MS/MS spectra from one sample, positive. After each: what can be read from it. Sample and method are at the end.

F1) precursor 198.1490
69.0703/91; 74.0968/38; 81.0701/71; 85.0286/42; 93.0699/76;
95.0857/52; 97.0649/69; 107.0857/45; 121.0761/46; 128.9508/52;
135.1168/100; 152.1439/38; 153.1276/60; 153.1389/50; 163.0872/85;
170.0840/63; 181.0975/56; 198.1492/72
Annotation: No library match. Formula: undetermined. Mass differences fit CH3NO to 153.1276, CH2O2 to 152.1439, C3H9NO2 to 107.0857. Fragments with one fitting formula: 153.1389 C9H17N2+, 153.1276 C10H17O+, 152.1439 C10H18N+, 135.1168 C10H15+, 107.0857 C8H11+, 97.0649 C6H9O+, 95.0857 C7H11+, 93.0699 C7H9+, 85.0286 C4H5O2+, 81.0701 C6H9+, 74.0968 C4H12N+, 69.0703 C5H9+. Elutes at 3.1 min.

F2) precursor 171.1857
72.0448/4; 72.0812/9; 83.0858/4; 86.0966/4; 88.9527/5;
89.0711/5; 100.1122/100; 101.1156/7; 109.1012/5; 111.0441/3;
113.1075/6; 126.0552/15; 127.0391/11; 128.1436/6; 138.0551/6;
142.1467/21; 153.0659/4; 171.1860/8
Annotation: C10H23N2+; most likely C10H22N2 as [M+H]+. No structure assigned. (p = 0.89). Elutes at 3.1 min.
Peak formulas, by exact mass: 72.0812: C4H10N+ (C6H13N lost); 100.1122: C6H14N+ (C4H9N lost); 113.1075: C6H13N2+ (C4H10 lost); 128.1436: C8H18N+ (C2H5N lost); 171.1860: precursor

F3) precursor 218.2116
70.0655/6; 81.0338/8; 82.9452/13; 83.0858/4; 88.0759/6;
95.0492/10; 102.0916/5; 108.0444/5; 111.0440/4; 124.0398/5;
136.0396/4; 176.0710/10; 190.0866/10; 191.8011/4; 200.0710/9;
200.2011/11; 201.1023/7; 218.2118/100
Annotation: Ion formula C12H28NO2+; adduct and structure open. Elutes at 3.1 min.

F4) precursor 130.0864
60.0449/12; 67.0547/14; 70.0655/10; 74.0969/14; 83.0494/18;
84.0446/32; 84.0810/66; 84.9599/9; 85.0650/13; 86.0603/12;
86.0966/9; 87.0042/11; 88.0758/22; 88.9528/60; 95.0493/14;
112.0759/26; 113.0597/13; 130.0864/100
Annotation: C6H12NO2+; most likely C6H11NO2 as [M+H]+. No structure assigned. (p = 0.80). Elutes at 3.1 min.
Peak formulas, by exact mass: 60.0449: C2H6NO+ (C4H6O lost); 67.0547: C5H7+ (CH5NO2 lost); 70.0655: C4H8N+ (C2H4O2 lost); 74.0969: C4H12N+ (C2O2 lost); 83.0494: C5H7O+ (CH5NO lost); 84.0446: C4H6NO+ (C2H6O lost); 84.0810: C5H10N+ (CH2O2 lost); 85.0650: C5H9O+ (CH3NO lost); 86.0603: C4H8NO+ (C2H4O lost); 86.0966: C5H12N+ (CO2 lost); 88.0758: C4H10NO+ (C2H2O lost); 95.0493: C6H7O+ (H2O + NH3 lost); 112.0759: C6H10NO+ (H2O lost); 113.0597: C6H9O2+ (NH3 lost); 130.0864: precursor

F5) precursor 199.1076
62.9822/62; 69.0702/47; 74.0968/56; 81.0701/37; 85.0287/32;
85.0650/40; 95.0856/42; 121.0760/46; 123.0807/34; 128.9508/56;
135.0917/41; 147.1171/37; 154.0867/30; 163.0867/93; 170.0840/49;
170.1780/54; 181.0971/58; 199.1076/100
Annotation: Ion formula probably C9H15N2O3+. (p = 0.68). Elutes at 3.1 min.
Peak formulas, by exact mass: 69.0702: C5H9+ (C4H6N2O3 lost); 74.0968: C4H12N+ (C5H3NO3 lost); 81.0701: C6H9+ (C3H6N2O3 lost); 85.0287: C4H5O2+ (C5H10N2O lost); 85.0650: C5H9O+ (C4H6N2O2 lost); 95.0856: C7H11+ (C2H4N2O3 lost); 121.0760: C7H9N2+ (C2H6O3 lost); 123.0807: C8H11O+ (CH4N2O2 lost); 135.0917: C8H11N2+ (CH2O2 + H2O lost); 154.0867: C8H12NO2+ (CH3NO lost); 163.0867: C9H11N2O+ (2 H2O lost); 181.0971: C9H13N2O2+ (H2O lost); 199.1076: precursor
Ranked candidates for C9H14N2O3 [M+H]+: Metharbital, CCC1(CC)C(=O)NC(=O)N(C)C1=O: 10%; other: 90%

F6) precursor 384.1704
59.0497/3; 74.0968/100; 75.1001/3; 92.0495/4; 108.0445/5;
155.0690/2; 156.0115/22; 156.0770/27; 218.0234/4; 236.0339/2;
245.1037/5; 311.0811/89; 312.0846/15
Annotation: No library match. Tentative formulas, best first: C16H26N5O4S+, score 0.16; C24H22N3O2+, score 0.16. Fragments with one fitting formula: 156.0770 C6H10N3O2+, 74.0968 C4H12N+. Elutes at 3.2 min.

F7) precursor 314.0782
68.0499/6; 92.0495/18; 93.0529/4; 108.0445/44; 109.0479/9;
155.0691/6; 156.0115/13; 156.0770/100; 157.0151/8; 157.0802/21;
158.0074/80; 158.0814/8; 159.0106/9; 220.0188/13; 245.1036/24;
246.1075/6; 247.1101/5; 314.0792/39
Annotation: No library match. Formula: undetermined. Fragments with one fitting formula: 156.0770 C6H10N3O2+, 108.0445 C6H6NO+, 92.0495 C6H6N+, 68.0499 C4H6N+. Elutes at 3.2 min.

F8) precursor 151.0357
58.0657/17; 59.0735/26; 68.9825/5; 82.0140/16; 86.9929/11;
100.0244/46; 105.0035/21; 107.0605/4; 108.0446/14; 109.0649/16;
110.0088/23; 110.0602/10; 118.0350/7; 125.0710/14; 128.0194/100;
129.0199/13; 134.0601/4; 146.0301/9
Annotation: Probably not a sample metabolite as such: magnesium adduct ion, MgC5H7N2O2+. A better scan would help confirm this. (p = 0.77). Elutes at 3.2 min.

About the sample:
Organism: Homo sapiens
Acquired on: Q Exactive
Material: human milk
